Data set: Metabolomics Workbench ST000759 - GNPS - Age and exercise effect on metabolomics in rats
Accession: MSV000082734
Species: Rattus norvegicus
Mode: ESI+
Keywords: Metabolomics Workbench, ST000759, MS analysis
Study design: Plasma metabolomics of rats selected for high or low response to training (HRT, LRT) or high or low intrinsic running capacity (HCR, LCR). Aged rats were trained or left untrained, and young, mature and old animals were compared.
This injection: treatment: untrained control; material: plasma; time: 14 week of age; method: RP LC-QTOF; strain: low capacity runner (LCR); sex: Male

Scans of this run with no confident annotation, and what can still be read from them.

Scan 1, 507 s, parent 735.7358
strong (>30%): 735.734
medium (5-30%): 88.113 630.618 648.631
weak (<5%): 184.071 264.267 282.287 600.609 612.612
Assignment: Low-mass fragments fit 88.113 C5H14N+. Tentative formulas, best first: C47H95N2O3+ (47% of fragment height). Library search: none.

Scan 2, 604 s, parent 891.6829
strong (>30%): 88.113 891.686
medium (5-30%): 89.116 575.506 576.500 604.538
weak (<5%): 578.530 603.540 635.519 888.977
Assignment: Ion formula probably C55H96KO6+. Another ion of the same compound would help confirm this.

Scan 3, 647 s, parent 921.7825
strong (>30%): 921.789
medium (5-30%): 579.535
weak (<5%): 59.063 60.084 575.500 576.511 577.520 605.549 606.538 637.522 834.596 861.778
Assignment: Ion formula probably C58H106NaO6+.
Assigned peaks: m/z 575.500 C35H68NaO4+ | m/z 606.538 C40H71NaO2+• | m/z 637.522 C40H70NaO4+ | m/z 921.789 C58H106NaO6+ precursor

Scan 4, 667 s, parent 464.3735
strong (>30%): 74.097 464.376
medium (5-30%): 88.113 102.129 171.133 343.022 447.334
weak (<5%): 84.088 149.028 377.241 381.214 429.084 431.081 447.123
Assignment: Ion formula probably C28H50NO4+. Class: Steroids and steroid derivatives.
Assigned peaks: m/z 74.097 C4H12N+ | m/z 88.113 C5H14N+ | m/z 102.129 C6H16N+ | m/z 464.376 C28H50NO4+ precursor

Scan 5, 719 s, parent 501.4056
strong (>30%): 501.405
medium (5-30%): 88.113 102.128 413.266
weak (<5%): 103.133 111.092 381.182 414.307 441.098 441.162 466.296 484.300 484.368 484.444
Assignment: Low-mass fragments fit 111.092 C6H11N2+, 102.128 C6H16N+, 88.113 C5H14N+. No confident formula. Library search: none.

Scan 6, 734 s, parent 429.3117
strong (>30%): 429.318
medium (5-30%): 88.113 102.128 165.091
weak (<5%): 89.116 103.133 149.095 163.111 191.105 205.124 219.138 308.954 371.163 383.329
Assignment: Low-mass fragments fit 102.128 C6H16N+, 88.113 C5H14N+. No confident formula. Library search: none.

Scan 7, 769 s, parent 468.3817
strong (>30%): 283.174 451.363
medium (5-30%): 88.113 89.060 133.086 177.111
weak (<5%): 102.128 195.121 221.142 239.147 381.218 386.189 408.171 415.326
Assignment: Low-mass fragments fit 89.060 C4H9O2+, 88.113 C5H14N+. No confident formula. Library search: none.

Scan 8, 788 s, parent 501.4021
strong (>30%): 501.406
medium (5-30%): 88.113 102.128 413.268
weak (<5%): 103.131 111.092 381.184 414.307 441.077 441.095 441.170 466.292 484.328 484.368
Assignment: Low-mass fragments fit 111.092 C6H11N2+, 102.128 C6H16N+, 88.113 C5H14N+. No confident formula. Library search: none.
